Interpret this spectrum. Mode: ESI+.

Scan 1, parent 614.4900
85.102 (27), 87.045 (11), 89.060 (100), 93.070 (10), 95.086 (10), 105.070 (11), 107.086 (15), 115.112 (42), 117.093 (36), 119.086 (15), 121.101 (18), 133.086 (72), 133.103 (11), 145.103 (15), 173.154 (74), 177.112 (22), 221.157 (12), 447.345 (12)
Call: Fragments with one fitting formula: 121.101 C9H13+, 119.086 C9H11+, 115.112 C7H15O+, 107.086 C8H11+, 105.070 C8H9+, 95.086 C7H11+, 93.070 C7H9+, 89.060 C4H9O2+, 87.045 C4H7O2+, 85.102 C6H13+. Commonly read as 89.060 (polyethylene glycol unit), though other structures fit. Retention 330 s.

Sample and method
Source: Zea mays
Instrument: Q-Exactive
Study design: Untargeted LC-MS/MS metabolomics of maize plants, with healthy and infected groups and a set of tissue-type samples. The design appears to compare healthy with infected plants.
Health: infected
Method: Q-Exactive LC-MS/MS
Data set: 3D-Maize I
Tags: Maize, Metabolomics, LC-MS/MS
Accession: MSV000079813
